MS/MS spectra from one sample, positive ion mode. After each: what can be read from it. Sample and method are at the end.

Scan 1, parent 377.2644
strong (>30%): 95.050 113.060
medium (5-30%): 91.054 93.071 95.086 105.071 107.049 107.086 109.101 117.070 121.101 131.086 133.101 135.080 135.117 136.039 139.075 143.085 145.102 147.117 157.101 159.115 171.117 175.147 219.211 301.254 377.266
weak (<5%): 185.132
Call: By mass alone: 171.117 C13H15+, 157.101 C12H13+, 147.117 C11H15+, 143.085 C11H11+, 135.117 C10H15+, 135.080 C9H11O+, 133.101 C10H13+, 131.086 C10H11+, 121.101 C9H13+, 117.070 C9H9+, 113.060 C6H9O2+, 109.101 C8H13+, 107.086 C8H11+, 107.049 C7H7O+, 95.086 C7H11+, 95.050 C6H7O+, 91.054 C7H7+. No formula scored well. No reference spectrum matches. Observed at 10.7 min.

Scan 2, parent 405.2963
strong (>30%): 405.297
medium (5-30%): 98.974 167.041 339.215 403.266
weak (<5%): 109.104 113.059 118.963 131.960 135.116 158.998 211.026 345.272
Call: Tentative composition C23H42NaO4+. Another ion of the same compound would help confirm this. Observed at 10.7 min.

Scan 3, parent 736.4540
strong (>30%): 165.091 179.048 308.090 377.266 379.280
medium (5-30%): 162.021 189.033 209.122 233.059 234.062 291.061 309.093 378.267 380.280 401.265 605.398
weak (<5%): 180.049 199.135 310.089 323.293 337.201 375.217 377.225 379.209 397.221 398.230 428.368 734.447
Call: Tentative composition C39H66N3O8S+. Observed at 10.7 min.
Peaks:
- 162.021: C5H8NO3S+
- 165.091: C10H13O2+
- 291.061: C13H11N2O6+
- 310.089: C18H16NO2S+
- 377.266: C21H35N3O3+•
- 379.280: C18H39N2O6+
- 380.280: C22H38NO4+
- 397.221: C21H33O7+
- 401.265: C20H37N2O6+
- 605.398: C34H57N2O5S+

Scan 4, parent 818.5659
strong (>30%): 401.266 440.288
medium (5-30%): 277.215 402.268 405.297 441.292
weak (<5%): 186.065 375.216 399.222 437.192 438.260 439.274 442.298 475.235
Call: Tentative composition C45H82NNaO8P+. Observed at 10.7 min.
Peaks:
- 277.215: C18H29O2+
- 440.288: C22H44NNaO4P+

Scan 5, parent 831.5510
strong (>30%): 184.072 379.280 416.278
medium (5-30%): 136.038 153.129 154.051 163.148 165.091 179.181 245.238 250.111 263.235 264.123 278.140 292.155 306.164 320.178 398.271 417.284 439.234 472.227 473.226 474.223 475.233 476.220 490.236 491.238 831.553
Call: The ion at 416.278 would be the monomer if this is a proton-bound dimer. By mass alone: 163.148 C12H19+. No formula scored well. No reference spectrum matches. Observed at 10.8 min.

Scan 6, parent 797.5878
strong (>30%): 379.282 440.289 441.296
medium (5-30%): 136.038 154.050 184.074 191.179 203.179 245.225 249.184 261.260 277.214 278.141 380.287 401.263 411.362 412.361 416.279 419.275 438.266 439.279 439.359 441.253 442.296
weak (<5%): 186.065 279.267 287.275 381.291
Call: Tentative composition C45H83NO8P+. Observed at 10.8 min.

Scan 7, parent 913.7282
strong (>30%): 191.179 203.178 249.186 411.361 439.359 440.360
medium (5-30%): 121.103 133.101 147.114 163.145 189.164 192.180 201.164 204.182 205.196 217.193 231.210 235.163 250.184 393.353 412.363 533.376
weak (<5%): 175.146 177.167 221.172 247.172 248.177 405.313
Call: Tentative composition C60H97O6+. Another ion of the same compound would help confirm this. Observed at 10.8 min.
Peaks:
- 133.101: C10H13+
- 189.164: C14H21+
- 191.179: C14H23+
- 201.164: C15H21+
- 203.178: C15H23+
- 231.210: C17H27+
- 405.313: C29H41O+
- 411.361: C29H47O+

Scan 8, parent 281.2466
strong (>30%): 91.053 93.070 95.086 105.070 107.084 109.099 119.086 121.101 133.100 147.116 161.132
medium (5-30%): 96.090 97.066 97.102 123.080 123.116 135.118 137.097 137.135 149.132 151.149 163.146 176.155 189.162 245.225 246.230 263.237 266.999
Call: A weak lead: FA 18:1;O, C18H34O3, [M+H-H2O]+. Observed at 10.8 min.
Peaks:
- 91.053: C7H7+
- 93.070: C7H9+
- 95.086: C7H11+
- 97.066: C6H9O+
- 97.102: C7H13+
- 105.070: C8H9+
- 119.086: C9H11+
- 121.101: C9H13+
- 123.080: C8H11O+
- 123.116: C9H15+
- 133.100: C10H13+
- 137.097: C9H13O+
- 147.116: C11H15+
- 149.132: C11H17+
- 176.155: C13H20+•
- 245.225: C18H29+
- 263.237: C18H31O+

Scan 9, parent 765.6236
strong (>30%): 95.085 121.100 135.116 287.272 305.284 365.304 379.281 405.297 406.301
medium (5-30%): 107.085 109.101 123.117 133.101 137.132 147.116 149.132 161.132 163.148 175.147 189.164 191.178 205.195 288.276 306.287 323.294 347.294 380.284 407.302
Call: By mass alone: 163.148 C12H19+, 161.132 C12H17+, 149.132 C11H17+, 137.132 C10H17+, 135.116 C10H15+, 133.101 C10H13+, 123.117 C9H15+, 109.101 C8H13+, 107.085 C8H11+, 95.085 C7H11+. No formula scored well. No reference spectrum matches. Observed at 10.8 min.

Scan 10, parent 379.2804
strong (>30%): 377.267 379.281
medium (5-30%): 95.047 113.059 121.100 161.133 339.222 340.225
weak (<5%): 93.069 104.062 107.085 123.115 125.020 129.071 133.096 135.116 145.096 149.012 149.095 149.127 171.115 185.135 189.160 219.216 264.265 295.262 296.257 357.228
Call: Composition C21H40NaO4+; not identified further. Another ion of the same compound would help confirm this. Observed at 10.9 min.

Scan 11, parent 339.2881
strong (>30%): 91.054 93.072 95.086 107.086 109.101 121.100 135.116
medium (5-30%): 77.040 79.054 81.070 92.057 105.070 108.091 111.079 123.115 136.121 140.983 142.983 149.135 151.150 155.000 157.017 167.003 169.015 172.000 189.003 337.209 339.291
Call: A weak lead: MG 18:1, C21H40O4, [M+H-H2O]+. Another ion of the same compound would help confirm this. Observed at 10.9 min.
Peaks:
- 79.054: C6H7+
- 81.070: C6H9+
- 91.054: C7H7+
- 105.070: C8H9+
- 107.086: C8H11+
- 109.101: C8H13+
- 121.100: C9H13+
- 135.116: C10H15+
- 339.291: precursor

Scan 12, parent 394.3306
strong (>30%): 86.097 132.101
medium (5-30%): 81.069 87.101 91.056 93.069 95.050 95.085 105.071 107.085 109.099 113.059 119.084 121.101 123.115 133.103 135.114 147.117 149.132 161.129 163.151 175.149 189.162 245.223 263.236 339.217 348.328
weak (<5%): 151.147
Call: Probably FA 18:2 amide of leucine, C24H43NO3, as [M+H]+. This scan alone may not settle the call. Observed at 10.9 min.
Peaks:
- 81.069: C6H9+
- 86.097: C5H12N+
- 93.069: C7H9+
- 95.050: C6H7O+
- 95.085: C7H11+
- 107.085: C8H11+
- 113.059: C6H9O2+
- 121.101: C9H13+
- 132.101: C6H14NO2+
- 147.117: C11H15+
- 149.132: C11H17+
- 151.147: C11H19+
- 263.236: C18H31O+

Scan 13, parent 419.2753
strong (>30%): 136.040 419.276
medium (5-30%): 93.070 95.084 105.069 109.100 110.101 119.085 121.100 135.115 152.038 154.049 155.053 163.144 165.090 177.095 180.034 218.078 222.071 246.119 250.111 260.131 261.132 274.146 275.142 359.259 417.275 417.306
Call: By mass alone: 119.085 C9H11+, 93.070 C7H9+. No formula scored well. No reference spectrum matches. Observed at 10.9 min.

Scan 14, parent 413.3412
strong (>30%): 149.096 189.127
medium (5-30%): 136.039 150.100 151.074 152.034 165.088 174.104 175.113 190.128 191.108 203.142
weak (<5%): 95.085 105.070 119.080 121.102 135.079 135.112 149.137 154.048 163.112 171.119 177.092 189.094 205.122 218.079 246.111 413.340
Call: Tentative formulas, best first: C28H45O2+ (43% of fragment height). If C28H45O2+: peaks explained: 189.127 C13H17O+, 151.074 C9H11O2+, 149.096 C10H13O+. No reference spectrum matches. Observed at 11.0 min.

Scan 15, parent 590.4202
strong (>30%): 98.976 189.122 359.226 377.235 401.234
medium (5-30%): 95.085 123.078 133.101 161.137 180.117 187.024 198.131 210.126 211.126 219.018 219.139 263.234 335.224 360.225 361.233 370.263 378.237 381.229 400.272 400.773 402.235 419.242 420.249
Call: By mass alone: 133.101 C10H13+, 95.085 C7H11+. No formula scored well. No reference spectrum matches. Observed at 11.0 min.

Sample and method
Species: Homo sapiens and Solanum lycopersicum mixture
Instrument: maXis
Preparation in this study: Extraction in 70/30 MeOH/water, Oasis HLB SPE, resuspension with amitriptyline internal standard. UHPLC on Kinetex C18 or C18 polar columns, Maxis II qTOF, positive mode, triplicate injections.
Extract: 70/30 methanol/water, SPE Oasis HLB
Serum percent: 0
Material: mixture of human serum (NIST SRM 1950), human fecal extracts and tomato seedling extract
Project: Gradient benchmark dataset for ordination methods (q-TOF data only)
